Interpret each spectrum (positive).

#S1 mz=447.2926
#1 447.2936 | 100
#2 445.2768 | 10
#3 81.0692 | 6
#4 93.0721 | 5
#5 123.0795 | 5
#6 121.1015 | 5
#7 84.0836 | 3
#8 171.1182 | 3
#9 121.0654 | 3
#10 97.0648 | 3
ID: Small ions: 121.1015 C9H13+. No formula scored well. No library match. tR 2.5 min.

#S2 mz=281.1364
#1 133.0656 | 100 = C9H9O+
#2 105.0692 | 64 = C8H9+
#3 91.0556 | 17
#4 95.0855 | 14 = C7H11+
#5 107.0852 | 13 = C8H11+
#6 81.0721 | 11
#7 93.0551 | 10 = C3H9O3+
#8 123.0817 | 8
#9 109.0684 | 8
#10 110.0341 | 8
ID: Tentative composition C15H21O5+. Estimated probability 0.56. tR 2.9 min.

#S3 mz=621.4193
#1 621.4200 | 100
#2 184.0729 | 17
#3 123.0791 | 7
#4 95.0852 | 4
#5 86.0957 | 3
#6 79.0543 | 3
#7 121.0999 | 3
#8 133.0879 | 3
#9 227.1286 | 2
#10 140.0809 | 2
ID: Small ions: 95.0852 C7H11+, 86.0957 C5H12N+, 79.0543 C6H7+. No formula scored well. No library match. tR 2.7 min.

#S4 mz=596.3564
#1 184.0726 | 100 = C5H15NO4P+
#2 86.0957 | 40 = C5H12N+
#3 124.9992 | 31 = C2H6O4P+
#4 596.3560 | 6 = C28H55NO10P+ (precursor)
#5 185.0736 | 5
#6 104.1056 | 3
#7 81.0708 | 2
ID: Probably PC 20:1;O2, C28H54NO10P, as [M+H]+. Estimated probability 0.77. tR 3.0 min.

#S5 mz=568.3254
#1 184.0721 | 100 = C5H15NO4P+
#2 104.1061 | 29 = C5H14NO+
#3 86.0958 | 27 = C5H12N+
#4 124.9990 | 25 = C2H6O4P+
#5 312.1197 | 6
#6 256.0930 | 5
#7 185.0784 | 5
#8 81.0694 | 5 = C6H9+
#9 299.1154 | 5
#10 226.0818 | 4
ID: Tentatively the lipid PC 18:1;O2 (C26H50NO10P, [M+H]+). Estimated probability 0.85. tR 2.8 min.

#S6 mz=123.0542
#1 123.0546 | 100 = C6H7N2O+ (precursor)
#2 80.0494 | 68 = C5H6N+
#3 96.0434 | 17 = C5H6NO+
#4 78.0323 | 9 = C5H4N+
#5 95.0843 | 7
#6 106.0250 | 5
#7 106.0703 | 4
#8 107.0572 | 4
ID: [M+H]+ of C6H6N2O, probably Nicotinamide, NC(=O)c1cccnc1. Estimated probability 0.88. tR 2.7 min.
Ranked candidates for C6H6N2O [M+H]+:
Nicotinamide, NC(=O)c1cccnc1: 0.88
other: 0.12

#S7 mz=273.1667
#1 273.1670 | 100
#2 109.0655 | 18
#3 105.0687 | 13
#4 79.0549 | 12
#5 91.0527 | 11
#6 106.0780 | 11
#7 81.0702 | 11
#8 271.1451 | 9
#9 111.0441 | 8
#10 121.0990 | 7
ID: Small ions: 81.0702 C6H9+, 79.0549 C6H7+. No formula scored well. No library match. tR 2.4 min.

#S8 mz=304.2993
#1 91.0533 | 100 = C7H7+
#2 212.2362 | 24 = C14H30N+
#3 304.2967 | 22 = C21H38N+ (precursor)
#4 92.0573 | 7
#5 79.0574 | 4
#6 213.2396 | 3
#7 106.0662 | 3
#8 133.0913 | 3
#9 146.0963 | 3
#10 200.1575 | 2
ID: Likely Benzododecinium, CCCCCCCCCCCC[N+](C)(C)Cc1ccccc1 or a close isomer (C21H38N, [M]+). Likely class: Benzene and substituted derivatives. This scan alone may not settle the call. Estimated probability 0.87. tR 2.9 min.
Ranked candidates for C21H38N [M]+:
Benzododecinium, CCCCCCCCCCCC[N+](C)(C)Cc1ccccc1: 0.87
other: 0.13

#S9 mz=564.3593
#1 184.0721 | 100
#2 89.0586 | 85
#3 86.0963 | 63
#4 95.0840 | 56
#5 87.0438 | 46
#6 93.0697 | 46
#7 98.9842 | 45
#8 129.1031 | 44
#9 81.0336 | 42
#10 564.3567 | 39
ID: Small ions: 129.1031 C6H13N2O+, 93.0697 C7H9+, 89.0586 C4H9O2+, 87.0438 C4H7O2+, 86.0963 C5H12N+. Often a marker: 89.0586 (polyethylene glycol unit); isomers are possible. No formula scored well. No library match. tR 2.3 min.

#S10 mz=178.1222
#1 91.0537 | 100 = C7H7+
#2 119.0491 | 64 = C8H7O+
#3 178.1232 | 36 = C11H16NO+ (precursor)
#4 166.9884 | 16
#5 105.0440 | 16
#6 95.0525 | 14
#7 105.0701 | 13 = C8H9+
#8 111.0362 | 13
#9 134.0970 | 12 = C9H12N+
#10 161.0200 | 11
ID: Ion C11H16NO+, likely [M+H]+ of C11H15NO; structure open. Estimated probability 0.81. tR 2.3 min.

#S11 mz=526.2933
#1 184.0717 | 100 = C5H15NO4P+
#2 385.2732 | 91 = C25H37O3+
#3 86.0964 | 68 = C5H12N+
#4 79.0535 | 60 = C6H7+
#5 91.0529 | 56 = C7H7+
#6 95.0835 | 51 = C7H11+
#7 97.0655 | 44 = C6H9O+
#8 119.0837 | 38 = C9H11+
#9 124.9994 | 37 = C2H6O4P+
#10 104.1091 | 33
ID: Tentative composition C27H45NO7P+. Likely class: Glycerophospholipids. Estimated probability 0.80. tR 2.9 min.

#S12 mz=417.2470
#1 123.0799 | 100 = C8H11O+
#2 125.0940 | 69 = C8H13O+
#3 81.0701 | 61 = C6H9+
#4 95.0840 | 60 = C7H11+
#5 107.0838 | 56 = C8H11+
#6 91.0534 | 36 = C7H7+
#7 109.0644 | 36 = C7H9O+
#8 123.1064 | 35
#9 173.1304 | 34 = C13H17+
#10 415.2332 | 33
ID: Tentative composition C21H37O8+. This scan alone may not settle the call. Estimated probability 0.82. tR 2.6 min.

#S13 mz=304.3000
#1 91.0543 | 100 = C7H7+
#2 187.1177 | 10
#3 212.2377 | 10 = C14H30N+
#4 134.9732 | 9
#5 302.2678 | 9
#6 190.0886 | 9
#7 160.1159 | 9
#8 163.1064 | 9
#9 241.1953 | 8
#10 188.1429 | 8
ID: Tentative composition C21H38N+. Estimated probability 0.69. tR 3.0 min.

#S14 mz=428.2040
#1 184.0727 | 100 = C5H15NO4P+
#2 86.0955 | 60 = C5H12N+
#3 124.9990 | 45 = C2H6O4P+
#4 104.1057 | 31 = C5H14NO+
#5 428.2029 | 28 = C17H35NO9P+ (precursor)
#6 98.9827 | 11 = H4O4P+
#7 185.0757 | 9
#8 97.0994 | 5 = C7H13+
#9 84.0798 | 4 = C5H10N+
#10 143.0058 | 4
ID: Probably LPC 9:1;O2, C17H34NO9P, as [M+H]+. Estimated probability 0.75. tR 2.3 min.

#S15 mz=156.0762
#1 156.0770 | 100 = C6H10N3O2+ (precursor)
#2 124.0508 | 33 = C5H6N3O+
#3 141.0525 | 31
#4 82.0287 | 18 = C4H4NO+
#5 113.0573 | 17
#6 98.0469 | 17
#7 109.1007 | 14
#8 111.0161 | 13
#9 81.0693 | 11
#10 92.0473 | 10
ID: [M+H]+ of C6H9N3O2, probably 4-Amino-2,6-dimethoxypyrimidine, COc1cc(N)nc(OC)n1. Likely class: Diazines. Estimated probability 0.74. tR 2.5 min.
Ranked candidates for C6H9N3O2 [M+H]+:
4-Amino-2,6-dimethoxypyrimidine, COc1cc(N)nc(OC)n1: 0.74
other: 0.26

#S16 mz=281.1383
#1 133.0650 | 100 = C9H9O+
#2 105.0703 | 99 = C8H9+
#3 103.0531 | 23 = C8H7+
#4 123.0804 | 20 = C8H11O+
#5 134.0720 | 19
#6 151.0992 | 19
#7 105.0440 | 18
#8 81.0682 | 15 = C6H9+
#9 93.0712 | 12
#10 109.0987 | 12
ID: Ion C15H21O5+, likely [M+H]+ of C15H20O5; structure open. Estimated probability 0.70. tR 3.0 min.

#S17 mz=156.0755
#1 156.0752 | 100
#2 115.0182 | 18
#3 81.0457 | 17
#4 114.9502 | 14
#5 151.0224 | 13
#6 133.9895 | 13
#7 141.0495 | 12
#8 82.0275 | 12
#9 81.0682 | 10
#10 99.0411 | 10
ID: No formula scored well. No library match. tR 2.2 min.

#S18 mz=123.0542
#1 123.0545 | 100 = C6H7N2O+ (precursor)
#2 80.0487 | 82 = C5H6N+
#3 78.0331 | 9 = C5H4N+
#4 106.0273 | 6 = C6H4NO+
#5 97.0087 | 3
#6 96.0424 | 2
#7 94.0746 | 2
#8 105.0422 | 2
#9 79.0509 | 2
ID: Tentatively Nicotinamide, NC(=O)c1cccnc1 (C6H6N2O, [M+H]+). Likely class: Pyridines and derivatives. Estimated probability 0.63. tR 2.2 min.
Ranked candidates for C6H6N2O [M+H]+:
Nicotinamide, NC(=O)c1cccnc1: 0.63
other: 0.37

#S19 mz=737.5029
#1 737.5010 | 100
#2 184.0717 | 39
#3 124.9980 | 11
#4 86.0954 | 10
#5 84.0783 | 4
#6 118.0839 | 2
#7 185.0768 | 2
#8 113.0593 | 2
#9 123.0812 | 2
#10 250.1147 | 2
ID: Small ions: 123.0812 C8H11O+, 86.0954 C5H12N+. No formula scored well. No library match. tR 2.9 min.

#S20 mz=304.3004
#1 91.0538 | 100 = C7H7+
#2 304.3001 | 27 = C21H38N+ (precursor)
#3 212.2372 | 18 = C14H30N+
#4 213.2384 | 7
#5 92.0584 | 5
#6 302.2801 | 3
#7 121.1009 | 3
#8 79.0522 | 2
#9 116.9753 | 2
#10 147.1083 | 2
ID: Likely Benzododecinium, CCCCCCCCCCCC[N+](C)(C)Cc1ccccc1 or a close isomer (C21H38N, [M]+). Likely class: Benzene and substituted derivatives. This scan alone may not settle the call. Estimated probability 0.90. tR 2.9 min.
Ranked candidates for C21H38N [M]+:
Benzododecinium, CCCCCCCCCCCC[N+](C)(C)Cc1ccccc1: 0.90
other: 0.10

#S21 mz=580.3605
#1 184.0728 | 100 = C5H15NO4P+
#2 86.0958 | 37 = C5H12N+
#3 124.9992 | 35 = C2H6O4P+
#4 580.3617 | 9 = C28H55NO9P+ (precursor)
#5 185.0754 | 5
#6 104.1060 | 4 = C5H14NO+
#7 98.9850 | 3
ID: Ion C28H55NO9P+, likely [M+H]+ of C28H54NO9P; structure open. Likely class: Glycerophospholipids. Estimated probability 0.93. tR 3.0 min.

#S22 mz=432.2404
#1 107.0842 | 100 = C8H11+
#2 119.0844 | 82 = C9H11+
#3 135.0817 | 43
#4 133.0620 | 41
#5 120.0885 | 36
#6 91.0541 | 35 = C7H7+
#7 415.2070 | 26 = C24H31O6+
#8 97.0640 | 26 = C6H9O+
#9 79.0549 | 21 = C6H7+
#10 131.0863 | 19 = C10H11+
ID: Ion formula C24H34NO6+; adduct and structure open. This scan alone may not settle the call. Estimated probability 0.95. tR 2.8 min.

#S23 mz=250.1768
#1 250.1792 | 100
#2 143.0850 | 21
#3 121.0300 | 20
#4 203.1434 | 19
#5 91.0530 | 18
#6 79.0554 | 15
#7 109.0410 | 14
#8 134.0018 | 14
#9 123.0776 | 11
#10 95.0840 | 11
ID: Ion formula C13H25NNaO2+; adduct and structure open. This ion alone may not settle the call. tR 2.6 min.

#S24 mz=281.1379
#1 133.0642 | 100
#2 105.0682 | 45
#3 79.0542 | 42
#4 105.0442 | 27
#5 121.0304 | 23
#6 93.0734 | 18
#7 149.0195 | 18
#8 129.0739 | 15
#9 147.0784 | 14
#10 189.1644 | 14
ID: Small ions: 79.0542 C6H7+. No formula scored well. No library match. tR 3.0 min.

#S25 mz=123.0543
#1 123.0540 | 100 = C6H7N2O+ (precursor)
#2 80.0487 | 47 = C5H6N+
#3 96.0405 | 12
#4 79.0391 | 6
#5 97.0403 | 5 = C4H5N2O+
ID: Ion C6H7N2O+, likely [M+H]+ of C6H6N2O; structure open. Likely class: Pyridines and derivatives. Estimated probability 0.87. tR 2.7 min.
Ranked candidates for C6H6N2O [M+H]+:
Nicotinamide, NC(=O)c1cccnc1: 0.26
Isonicotinamide, NC(=O)c1ccncc1: 0.26
other: 0.48

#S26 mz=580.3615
#1 184.0727 | 100 = C5H15NO4P+
#2 86.0957 | 49 = C5H12N+
#3 124.9990 | 40 = C2H6O4P+
#4 580.3602 | 13 = C28H55NO9P+ (precursor)
#5 185.0748 | 6
#6 98.9849 | 5 = H4O4P+
#7 109.1015 | 4
#8 577.3987 | 4
#9 79.0528 | 3
#10 81.0707 | 3
ID: Ion C28H55NO9P+, likely [M+H]+ of C28H54NO9P; structure open. Likely class: Glycerophospholipids. Estimated probability 0.90. tR 3.0 min.

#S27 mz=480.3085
#1 339.2914 | 100
#2 86.0960 | 74 = C5H12N+
#3 124.9988 | 52 = C2H6O4P+
#4 184.0735 | 50
#5 123.0803 | 46 = C8H11O+
#6 81.0693 | 38 = C6H9+
#7 95.0855 | 34 = C7H11+
#8 98.9838 | 34 = H4O4P+
#9 104.1063 | 26 = C5H14NO+
#10 93.0701 | 23 = C7H9+
ID: Ion formula C23H47NO7P+; adduct and structure open. Likely class: Glycerophospholipids. Estimated probability 0.94. tR 3.0 min.

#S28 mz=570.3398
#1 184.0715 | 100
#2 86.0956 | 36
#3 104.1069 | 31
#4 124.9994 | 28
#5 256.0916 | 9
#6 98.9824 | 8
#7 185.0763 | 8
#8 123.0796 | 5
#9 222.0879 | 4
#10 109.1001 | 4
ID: Small ions: 104.1069 C5H14NO+, 86.0956 C5H12N+. Often a marker: 104.1069 (choline); isomers are possible. Tentative formulas, best first: C31H49NNaO7+ (score 0.11, explains 97%). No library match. tR 2.9 min.

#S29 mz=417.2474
#1 417.2467 | 100 = C21H37O8+ (precursor)
#2 123.0804 | 55 = C8H11O+
#3 97.0658 | 35 = C6H9O+
#4 95.0848 | 32 = C7H11+
#5 121.0978 | 32
#6 107.0844 | 30 = C8H11+
#7 79.0533 | 28 = C6H7+
#8 81.0699 | 28 = C6H9+
#9 93.0675 | 22
#10 99.0428 | 22 = C5H7O2+
ID: Tentative composition C21H37O8+. Estimated probability 0.84. tR 2.6 min.

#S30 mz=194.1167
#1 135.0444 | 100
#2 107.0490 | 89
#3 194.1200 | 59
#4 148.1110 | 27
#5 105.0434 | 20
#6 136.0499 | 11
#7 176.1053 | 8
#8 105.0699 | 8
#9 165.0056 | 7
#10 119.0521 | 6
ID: Neutral losses: CH2O2 to 148.1110. Tentative formulas, best first: C11H16NO2+ (score 0.88, explains 59%). If right, neutral C11H15NO2, [M+H]+. Assuming C11H16NO2+: main product ions: 176.1053 C11H14NO+, 148.1110 C10H14N+, 135.0444 C8H7O2+, 107.0490 C7H7O+, 105.0699 C8H9+. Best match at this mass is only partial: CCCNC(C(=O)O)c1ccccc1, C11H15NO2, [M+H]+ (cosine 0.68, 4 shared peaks). tR 2.2 min.

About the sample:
Organism: Mus musculus
Mass spectrometer: maXis
Study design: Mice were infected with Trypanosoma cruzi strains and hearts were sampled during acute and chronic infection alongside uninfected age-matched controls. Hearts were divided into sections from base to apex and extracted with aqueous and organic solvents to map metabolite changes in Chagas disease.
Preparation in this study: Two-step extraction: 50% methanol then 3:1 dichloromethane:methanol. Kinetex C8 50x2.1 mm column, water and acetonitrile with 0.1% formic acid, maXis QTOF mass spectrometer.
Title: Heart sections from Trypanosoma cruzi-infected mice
